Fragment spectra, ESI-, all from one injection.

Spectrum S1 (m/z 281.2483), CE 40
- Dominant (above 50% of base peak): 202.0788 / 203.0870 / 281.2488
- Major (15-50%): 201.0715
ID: The ion is C18H33O2-. Some main peaks are unassigned, so the spectrum may be mixed. Retention 260 s.

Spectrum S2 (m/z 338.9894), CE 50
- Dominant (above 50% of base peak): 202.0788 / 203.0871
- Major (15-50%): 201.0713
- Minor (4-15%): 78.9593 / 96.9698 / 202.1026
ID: Ion formula probably C6H13O12P2-. Some main peaks are unassigned, so the spectrum may be mixed. Retention 253 s.

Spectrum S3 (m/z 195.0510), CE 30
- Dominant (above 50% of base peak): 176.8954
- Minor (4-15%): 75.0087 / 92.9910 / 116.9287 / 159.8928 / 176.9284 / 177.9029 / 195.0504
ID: Ion formula probably C6H11O7-. The spectrum may be mixed. Retention 253 s.

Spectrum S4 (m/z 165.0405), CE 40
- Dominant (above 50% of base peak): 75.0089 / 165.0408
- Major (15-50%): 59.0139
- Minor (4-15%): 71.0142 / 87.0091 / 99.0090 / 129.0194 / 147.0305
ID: Likely Xylonic acid, O=C(O)C(O)C(O)C(O)CO (C5H10O6, [M-H]-). Class: Organooxygen compounds. Retention 254 s.
Structure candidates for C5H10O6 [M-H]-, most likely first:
78% Xylonic acid, O=C(O)C(O)C(O)C(O)CO
22% none of these
Peak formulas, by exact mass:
59.0139 C2H3O2- acetate or sugar cross-ring ion
71.0142 C3H3O2- (C2H6O4 lost)
75.0089 C2H3O3- (C3H6O3 lost)
87.0091 C3H3O3- (C2H6O3 lost)
99.0090 C4H3O3- (CH6O3 lost)
129.0194 C5H5O4- (2 H2O lost)
147.0305 C5H7O5- (H2O lost)
165.0408 C5H9O6- (precursor)

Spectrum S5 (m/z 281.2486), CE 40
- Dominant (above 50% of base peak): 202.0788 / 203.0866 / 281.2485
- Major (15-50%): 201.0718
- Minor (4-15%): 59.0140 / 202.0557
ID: The ion is C18H33O2-. Some main peaks are unassigned, so the spectrum may be mixed. Retention 254 s.

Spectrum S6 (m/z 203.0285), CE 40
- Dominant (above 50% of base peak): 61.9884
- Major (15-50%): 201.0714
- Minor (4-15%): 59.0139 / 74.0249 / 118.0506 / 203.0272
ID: Small ions: 74.0249 C2H4NO2-. Retention 252 s.

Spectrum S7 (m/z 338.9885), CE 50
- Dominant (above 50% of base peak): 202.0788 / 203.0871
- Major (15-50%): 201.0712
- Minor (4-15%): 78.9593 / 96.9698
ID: Ion formula probably C6H13O12P2-. Some main peaks are unassigned, so the spectrum may be mixed. Retention 258 s.

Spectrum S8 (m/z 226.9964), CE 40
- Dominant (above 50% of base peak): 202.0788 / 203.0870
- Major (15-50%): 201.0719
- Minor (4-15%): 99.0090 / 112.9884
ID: The ion is C6H8ClO7-. Another ion of the same compound would help confirm this. Some main peaks are unassigned, so the spectrum may be mixed. Retention 252 s.

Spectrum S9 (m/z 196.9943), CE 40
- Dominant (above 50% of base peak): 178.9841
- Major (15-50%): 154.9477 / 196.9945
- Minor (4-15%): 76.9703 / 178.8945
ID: Reads as inorganic or metal-containing ion. Retention 254 s.

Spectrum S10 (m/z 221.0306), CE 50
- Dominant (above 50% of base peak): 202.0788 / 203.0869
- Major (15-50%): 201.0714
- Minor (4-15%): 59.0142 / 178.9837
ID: Ion formula probably C7H9O8-. Another ion of the same compound would help confirm this. Some main peaks are unassigned, so the spectrum may be mixed. The spectrum may be mixed. Retention 255 s.

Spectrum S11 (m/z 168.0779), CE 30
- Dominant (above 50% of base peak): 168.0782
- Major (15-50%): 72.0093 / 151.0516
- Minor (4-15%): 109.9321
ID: [M-H]- of C7H11N3O2; a weak lead is 1-Methyl-L-histidine, Cn1cnc(CC(N)C(=O)O)c1 or something close to it. Class: Carboxylic acids and derivatives. Retention 255 s.
Structure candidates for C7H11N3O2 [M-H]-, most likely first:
30% 3-methylhistidine, Cn1cncc1CC(N)C(=O)O
30% 1-Methyl-L-histidine, Cn1cnc(CC(N)C(=O)O)c1
4% Histidine methyl ester, COC(=O)C(N)Cc1c[nH]cn1
36% none of these
Peak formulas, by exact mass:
72.0093 C2H2NO2- (C5H8N2 lost)
151.0516 C7H7N2O2- (NH3 lost)
168.0782 C7H10N3O2- (precursor)

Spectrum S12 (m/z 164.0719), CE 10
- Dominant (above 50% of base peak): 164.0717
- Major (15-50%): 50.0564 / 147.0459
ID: C9H10NO2-; most likely C9H11NO2 as [M-H]-. No structure assigned. A better scan would help confirm this. Retention 257 s.
Structure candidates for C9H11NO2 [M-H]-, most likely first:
11% 4-hydroxy-4-pyridin-4-ylbutan-2-one, CC(=O)CC(O)c1ccncc1
89% none of these
Peak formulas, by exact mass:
147.0459 C9H7O2- (NH3 lost)
164.0717 C9H10NO2- (precursor)

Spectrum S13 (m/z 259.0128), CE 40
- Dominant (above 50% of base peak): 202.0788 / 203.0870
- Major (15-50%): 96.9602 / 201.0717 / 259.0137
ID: C6H11O9S-; most likely C6H12O9S as [M-H]-. No structure assigned. Some main peaks are unassigned, so the spectrum may be mixed. Retention 256 s.

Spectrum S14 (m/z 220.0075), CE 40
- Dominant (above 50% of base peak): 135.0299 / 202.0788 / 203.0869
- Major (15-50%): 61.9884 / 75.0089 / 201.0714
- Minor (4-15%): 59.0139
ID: Unassigned. Retention 254 s.

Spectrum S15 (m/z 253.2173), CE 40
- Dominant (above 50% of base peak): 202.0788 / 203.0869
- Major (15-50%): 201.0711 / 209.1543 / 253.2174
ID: C16H29O2-; most likely C16H30O2 as [M-H]-. No structure assigned. Some main peaks are unassigned, so the spectrum may be mixed. The spectrum may be mixed. Retention 254 s.

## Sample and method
Mass spectrometer: Thermo Orbitrap Exploris 120
Preparation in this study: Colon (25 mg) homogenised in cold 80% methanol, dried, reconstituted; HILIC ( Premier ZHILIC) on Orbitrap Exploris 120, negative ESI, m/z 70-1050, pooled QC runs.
Sample: run type: pooled QC; material: Colon; chromatography: HILIC; Premier ZHILIC column (2.1 × 100 mm, 1.7 μm)
Title: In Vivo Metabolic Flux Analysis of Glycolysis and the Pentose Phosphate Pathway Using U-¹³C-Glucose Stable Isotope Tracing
